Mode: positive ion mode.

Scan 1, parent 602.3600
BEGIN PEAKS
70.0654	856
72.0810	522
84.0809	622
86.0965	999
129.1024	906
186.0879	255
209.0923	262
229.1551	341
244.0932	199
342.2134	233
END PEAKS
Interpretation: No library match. No confident formula. By mass alone: 86.0965 C5H12N+, 84.0809 C5H10N+, 72.0810 C4H10N+, 70.0654 C4H8N+. Often a marker: 86.0965 (leucine or isoleucine immonium), 84.0809 (lysine or pipecolate immonium), 70.0654 (proline immonium); isomers are possible. Retention 1.9 min.

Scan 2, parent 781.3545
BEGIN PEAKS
70.0655	999 C4H8N+
84.0444	202 C4H6NO+
86.0966	405 C5H12N+
87.0555	228 C3H7N2O+
120.0810	380 C8H10N+
141.1021	293 C7H13N2O+
169.0972	480
216.0990	225 C9H10N7+
221.1285	555
318.1483	589
END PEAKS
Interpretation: Likely formula C34H52N8O11S ([M+H]+, ion C34H53N8O11S+). Retention 2.8 min.

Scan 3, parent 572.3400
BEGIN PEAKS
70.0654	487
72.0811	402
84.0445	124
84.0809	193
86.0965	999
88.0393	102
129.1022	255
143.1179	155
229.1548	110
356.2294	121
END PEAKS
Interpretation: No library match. No confident formula. By mass alone: 143.1179 C7H15N2O+, 88.0393 C3H6NO2+, 86.0965 C5H12N+, 84.0809 C5H10N+, 84.0445 C4H6NO+, 72.0811 C4H10N+, 70.0654 C4H8N+. Often a marker: 84.0809 (lysine or pipecolate immonium), 70.0654 (proline immonium); isomers are possible. Retention 3.0 min.

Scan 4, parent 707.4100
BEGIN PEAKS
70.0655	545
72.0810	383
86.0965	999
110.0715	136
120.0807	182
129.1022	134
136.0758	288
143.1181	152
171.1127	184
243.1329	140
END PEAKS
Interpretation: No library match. Formula candidates: C37H59N2O11+ (score 0.24, explains 90%). By mass alone: 143.1181 C7H15N2O+, 136.0758 C8H10NO+, 120.0807 C8H10N+, 110.0715 C5H8N3+, 86.0965 C5H12N+, 72.0810 C4H10N+, 70.0655 C4H8N+. Often a marker: 136.0758 (tyrosine immonium), 120.0807 (phenylalanine immonium), 86.0965 (leucine or isoleucine immonium); isomers are possible. Retention 3.5 min.

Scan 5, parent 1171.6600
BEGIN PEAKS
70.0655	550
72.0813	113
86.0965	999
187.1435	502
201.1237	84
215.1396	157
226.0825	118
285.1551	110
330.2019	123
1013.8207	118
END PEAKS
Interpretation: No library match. No confident formula. By mass alone: 86.0965 C5H12N+, 72.0813 C4H10N+, 70.0655 C4H8N+. Often a marker: 86.0965 (leucine or isoleucine immonium), 70.0655 (proline immonium); isomers are possible. Retention 3.6 min.

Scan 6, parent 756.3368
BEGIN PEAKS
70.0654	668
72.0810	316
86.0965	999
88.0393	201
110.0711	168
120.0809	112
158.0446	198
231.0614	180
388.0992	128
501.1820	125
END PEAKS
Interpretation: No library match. No confident formula. By mass alone: 120.0809 C8H10N+, 110.0711 C5H8N3+, 88.0393 C3H6NO2+, 86.0965 C5H12N+, 72.0810 C4H10N+, 70.0654 C4H8N+. Often a marker: 110.0711 (histidine immonium), 86.0965 (leucine or isoleucine immonium), 70.0654 (proline immonium); isomers are possible. Retention 3.8 min.

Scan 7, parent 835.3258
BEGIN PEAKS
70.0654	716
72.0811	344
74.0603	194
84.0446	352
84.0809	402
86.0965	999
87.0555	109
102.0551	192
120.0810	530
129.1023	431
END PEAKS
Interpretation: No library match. No confident formula. By mass alone: 120.0810 C8H10N+, 102.0551 C4H8NO2+, 87.0555 C3H7N2O+, 86.0965 C5H12N+, 84.0809 C5H10N+, 84.0446 C4H6NO+, 74.0603 C3H8NO+, 72.0811 C4H10N+, 70.0654 C4H8N+. Often a marker: 120.0810 (phenylalanine immonium), 86.0965 (leucine or isoleucine immonium), 84.0809 (lysine or pipecolate immonium); isomers are possible. Retention 4.2 min.

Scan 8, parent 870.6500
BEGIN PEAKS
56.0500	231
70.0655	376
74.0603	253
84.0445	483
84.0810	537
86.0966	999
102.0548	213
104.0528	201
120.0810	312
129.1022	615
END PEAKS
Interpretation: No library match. No confident formula. By mass alone: 120.0810 C8H10N+, 102.0548 C4H8NO2+, 86.0966 C5H12N+, 84.0810 C5H10N+, 84.0445 C4H6NO+, 74.0603 C3H8NO+, 70.0655 C4H8N+, 56.0500 C3H6N+. Often a marker: 120.0810 (phenylalanine immonium), 86.0966 (leucine or isoleucine immonium), 84.0810 (lysine or pipecolate immonium); isomers are possible. Retention 4.3 min.

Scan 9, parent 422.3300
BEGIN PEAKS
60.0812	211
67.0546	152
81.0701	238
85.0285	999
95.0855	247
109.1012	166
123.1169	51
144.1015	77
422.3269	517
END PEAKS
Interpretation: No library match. Formula candidates: C22H48NO4S+ (score 0.29, explains 94%). By mass alone: 123.1169 C9H15+, 109.1012 C8H13+, 95.0855 C7H11+, 85.0285 C4H5O2+, 81.0701 C6H9+, 67.0546 C5H7+, 60.0812 C3H10N+. Often a marker: 85.0285 (the acylcarnitine marker); isomers are possible. Retention 6.0 min.

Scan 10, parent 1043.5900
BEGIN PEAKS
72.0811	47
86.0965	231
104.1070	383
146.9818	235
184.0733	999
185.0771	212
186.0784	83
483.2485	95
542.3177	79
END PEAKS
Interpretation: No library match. No confident formula. By mass alone: 104.1070 C5H14NO+, 86.0965 C5H12N+. Often a marker: 104.1070 (choline); isomers are possible. Retention 6.1 min.

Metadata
Organism: Mus musculus
Instrument: Q Exactive
Material: duodenum
Method: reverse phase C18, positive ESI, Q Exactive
Extract: methanol-water (1:1)
Study: ABX 3D Mouse Plates 1-16
Keywords: 3DMouse
